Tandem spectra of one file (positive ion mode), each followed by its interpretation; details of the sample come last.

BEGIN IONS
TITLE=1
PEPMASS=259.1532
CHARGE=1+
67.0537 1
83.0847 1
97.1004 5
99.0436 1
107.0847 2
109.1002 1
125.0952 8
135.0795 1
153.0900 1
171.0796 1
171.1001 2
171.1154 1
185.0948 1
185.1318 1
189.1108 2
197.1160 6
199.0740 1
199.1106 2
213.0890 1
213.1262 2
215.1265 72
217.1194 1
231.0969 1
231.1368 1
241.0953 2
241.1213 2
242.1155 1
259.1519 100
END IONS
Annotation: Assigned ions: 215.1265 C11H19O4+, 197.1160 C11H17O3+, 125.0952 C8H13O+, 97.1004 C7H13+. [M+H]+ of C13H22O5; a weak lead is 1,4,7-trioxacyclohexadecane-8,16-dione, O=C1CCCCCCCC(=O)OCCOCCO1 or something close to it. It comes off at 305 s.
Candidates, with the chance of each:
  1,4,7-trioxacyclohexadecane-8,16-dione, O=C1CCCCCCCC(=O)OCCOCCO1 as [M+H]+ (35%)
  9-[2-(2-hydroxyethoxy)ethoxy]-9-oxononanoic acid, O=C(O)CCCCCCCC(=O)OCCOCCO as [M+H-H2O]+ (5%)
  bis(2-hydroxyethyl) nonanedioate, O=C(CCCCCCCC(=O)OCCO)OCCO as [M+H-H2O]+ (4%)
  not listed (56%)

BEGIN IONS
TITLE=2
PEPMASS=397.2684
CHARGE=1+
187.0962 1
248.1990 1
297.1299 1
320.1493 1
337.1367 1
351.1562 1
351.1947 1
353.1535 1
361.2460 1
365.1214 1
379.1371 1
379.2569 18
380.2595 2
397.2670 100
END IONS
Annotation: The ion is C21H37N2O5+. A better scan would help confirm this. It comes off at 301 s.

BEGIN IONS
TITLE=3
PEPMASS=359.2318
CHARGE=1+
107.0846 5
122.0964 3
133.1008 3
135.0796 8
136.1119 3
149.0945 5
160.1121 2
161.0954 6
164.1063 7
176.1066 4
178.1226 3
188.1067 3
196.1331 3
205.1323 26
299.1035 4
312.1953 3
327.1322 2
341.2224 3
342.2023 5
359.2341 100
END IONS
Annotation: Small ions: 164.1063 C10H14NO+, 135.0796 C9H11O+, 107.0846 C8H11+. It comes off at 281 s.

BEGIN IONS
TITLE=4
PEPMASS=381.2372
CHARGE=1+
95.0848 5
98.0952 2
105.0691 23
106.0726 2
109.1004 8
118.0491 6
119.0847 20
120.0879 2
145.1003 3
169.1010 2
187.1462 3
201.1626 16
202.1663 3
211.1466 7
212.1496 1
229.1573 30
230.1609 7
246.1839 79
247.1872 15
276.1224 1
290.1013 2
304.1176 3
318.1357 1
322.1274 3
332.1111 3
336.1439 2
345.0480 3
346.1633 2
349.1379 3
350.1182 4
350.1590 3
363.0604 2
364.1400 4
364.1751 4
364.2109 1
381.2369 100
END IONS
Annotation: Ranked ion formulas (unconfirmed): C20H33N2O5+ (score 0.82, explains 65%). If C20H33N2O5+: fragments: 246.1839 C16H24NO+, 229.1573 C16H21O+, 201.1626 C15H21+, 119.0847 C9H11+, 109.1004 C8H13+, 105.0691 C8H9+. It comes off at 280 s.

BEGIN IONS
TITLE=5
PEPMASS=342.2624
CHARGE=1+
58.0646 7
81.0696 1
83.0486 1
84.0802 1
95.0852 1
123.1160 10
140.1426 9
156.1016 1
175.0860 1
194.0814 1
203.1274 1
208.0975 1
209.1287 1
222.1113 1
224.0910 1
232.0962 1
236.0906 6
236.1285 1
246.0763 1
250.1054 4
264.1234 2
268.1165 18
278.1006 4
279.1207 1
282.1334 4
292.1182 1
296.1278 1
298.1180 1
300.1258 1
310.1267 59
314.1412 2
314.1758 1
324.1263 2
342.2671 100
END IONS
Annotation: Small ions: 140.1426 C9H18N+, 123.1160 C9H15+, 58.0646 C3H8N+. It comes off at 306 s.

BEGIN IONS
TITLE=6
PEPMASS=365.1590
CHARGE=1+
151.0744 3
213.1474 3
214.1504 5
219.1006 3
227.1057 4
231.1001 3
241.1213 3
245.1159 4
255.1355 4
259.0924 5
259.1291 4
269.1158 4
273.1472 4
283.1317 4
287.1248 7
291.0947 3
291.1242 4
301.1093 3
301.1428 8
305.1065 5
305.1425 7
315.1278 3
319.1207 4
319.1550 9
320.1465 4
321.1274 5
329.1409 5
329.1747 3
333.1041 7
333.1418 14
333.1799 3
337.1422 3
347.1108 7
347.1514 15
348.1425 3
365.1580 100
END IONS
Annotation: The ion is C19H25O7+. A better scan would help confirm this. It comes off at 282 s.

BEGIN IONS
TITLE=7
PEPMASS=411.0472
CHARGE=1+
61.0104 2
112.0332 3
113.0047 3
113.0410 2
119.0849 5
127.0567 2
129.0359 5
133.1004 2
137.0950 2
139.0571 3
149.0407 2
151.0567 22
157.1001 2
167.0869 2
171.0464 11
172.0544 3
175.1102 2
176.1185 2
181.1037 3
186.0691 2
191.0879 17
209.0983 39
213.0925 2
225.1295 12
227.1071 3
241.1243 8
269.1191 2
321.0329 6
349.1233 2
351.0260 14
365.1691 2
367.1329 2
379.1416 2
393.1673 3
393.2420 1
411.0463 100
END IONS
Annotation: Ranked ion formulas (unconfirmed): C16H20BrN4O2S+ (score 0.32, explains 85%). Mass differences fit C2H4O2 to 351.0260. Small ions: 157.1001 C12H13+, 133.1004 C10H13+, 119.0849 C9H11+. It comes off at 280 s.

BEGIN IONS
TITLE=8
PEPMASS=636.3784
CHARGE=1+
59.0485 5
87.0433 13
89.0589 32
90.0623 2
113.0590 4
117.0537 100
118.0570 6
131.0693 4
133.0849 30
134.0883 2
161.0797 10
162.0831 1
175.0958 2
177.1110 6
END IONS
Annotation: Likely COC(=O)COCCOCCOCCOCCOCCOCCOCCOCCOCCOCCOCCOCCO (C27H54O15, [M+NH4]+). Likely class: Carboxylic acids and derivatives. It comes off at 285 s.
Candidates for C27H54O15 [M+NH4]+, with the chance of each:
  COC(=O)COCCOCCOCCOCCOCCOCCOCCOCCOCCOCCOCCOCCO (74%)
  O=C(O)CCOCCOCCOCCOCCOCCOCCOCCOCCOCCOCCOCCOCCO (6%)
  not listed (20%)

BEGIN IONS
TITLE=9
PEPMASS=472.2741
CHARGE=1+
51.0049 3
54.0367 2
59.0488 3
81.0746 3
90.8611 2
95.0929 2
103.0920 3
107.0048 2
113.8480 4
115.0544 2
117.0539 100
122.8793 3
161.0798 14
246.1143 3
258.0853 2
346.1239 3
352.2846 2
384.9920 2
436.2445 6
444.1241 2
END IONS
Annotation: Ion C20H42NO11+, likely [M+NH4]+ of C20H38O11; structure open. A better scan would help confirm this. It comes off at 284 s.
Candidates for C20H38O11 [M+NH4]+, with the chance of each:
  CCOC(=O)CCOCCOCCOCCOCCOCCOCCOCC(=O)OC (32%)
  COC(=O)CCOCCOCCOCCOCCOCCOCCOCCC(=O)OC (3%)
  not listed (65%)

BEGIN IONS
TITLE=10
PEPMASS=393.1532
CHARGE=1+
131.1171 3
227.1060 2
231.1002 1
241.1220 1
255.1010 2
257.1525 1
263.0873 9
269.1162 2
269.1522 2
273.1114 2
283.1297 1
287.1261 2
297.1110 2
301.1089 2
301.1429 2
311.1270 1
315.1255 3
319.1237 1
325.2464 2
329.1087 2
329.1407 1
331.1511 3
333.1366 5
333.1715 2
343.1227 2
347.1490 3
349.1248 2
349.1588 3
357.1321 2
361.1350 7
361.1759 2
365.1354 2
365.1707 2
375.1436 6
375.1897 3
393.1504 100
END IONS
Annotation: The ion is C20H25O8+. A better scan would help confirm this. It comes off at 303 s.

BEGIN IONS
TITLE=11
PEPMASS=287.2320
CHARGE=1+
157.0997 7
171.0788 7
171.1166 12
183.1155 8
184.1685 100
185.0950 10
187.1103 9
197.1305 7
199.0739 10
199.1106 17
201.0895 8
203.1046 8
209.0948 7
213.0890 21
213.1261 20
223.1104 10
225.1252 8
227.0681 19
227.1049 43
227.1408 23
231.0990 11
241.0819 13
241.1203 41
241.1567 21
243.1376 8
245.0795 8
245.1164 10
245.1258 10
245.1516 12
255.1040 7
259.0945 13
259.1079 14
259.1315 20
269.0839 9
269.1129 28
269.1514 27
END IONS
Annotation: Ion formula probably C15H31N2O3+. A better scan would help confirm this. It comes off at 289 s.

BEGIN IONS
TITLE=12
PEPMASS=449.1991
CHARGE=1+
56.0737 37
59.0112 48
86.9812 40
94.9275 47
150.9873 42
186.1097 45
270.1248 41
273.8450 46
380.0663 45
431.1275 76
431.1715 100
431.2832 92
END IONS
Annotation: Ion formula probably C18H34NaO11+. Another ion of the same compound would help confirm this. It comes off at 286 s.

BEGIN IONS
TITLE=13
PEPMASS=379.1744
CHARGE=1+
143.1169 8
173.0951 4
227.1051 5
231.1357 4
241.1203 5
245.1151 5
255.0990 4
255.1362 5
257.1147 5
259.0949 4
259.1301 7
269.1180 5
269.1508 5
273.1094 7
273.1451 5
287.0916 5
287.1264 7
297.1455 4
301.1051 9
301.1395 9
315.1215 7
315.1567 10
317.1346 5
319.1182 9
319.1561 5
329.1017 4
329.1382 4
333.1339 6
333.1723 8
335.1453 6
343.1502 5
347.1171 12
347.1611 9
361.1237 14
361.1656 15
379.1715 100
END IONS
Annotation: Ion formula probably C20H27O7+. A better scan would help confirm this. It comes off at 297 s.

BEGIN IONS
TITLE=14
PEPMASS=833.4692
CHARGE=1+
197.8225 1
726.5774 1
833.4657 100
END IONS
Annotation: Ion formula probably C36H74NaO19+. Another ion of the same compound would help confirm this. It comes off at 284 s.

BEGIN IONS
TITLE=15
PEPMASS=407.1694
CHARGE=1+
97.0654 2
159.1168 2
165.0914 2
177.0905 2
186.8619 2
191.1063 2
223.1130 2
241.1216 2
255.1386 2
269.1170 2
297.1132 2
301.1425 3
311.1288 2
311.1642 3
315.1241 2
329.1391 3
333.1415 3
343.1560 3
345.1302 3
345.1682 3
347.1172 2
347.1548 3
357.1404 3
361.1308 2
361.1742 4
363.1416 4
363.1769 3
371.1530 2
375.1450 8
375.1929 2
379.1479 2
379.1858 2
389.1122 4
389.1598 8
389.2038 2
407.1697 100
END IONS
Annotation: Ion formula probably C21H27O8+. A better scan would help confirm this. It comes off at 298 s.

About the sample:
Source given for the study: environmental samples
MS platform: LTQ Orbitrap Elite
Material: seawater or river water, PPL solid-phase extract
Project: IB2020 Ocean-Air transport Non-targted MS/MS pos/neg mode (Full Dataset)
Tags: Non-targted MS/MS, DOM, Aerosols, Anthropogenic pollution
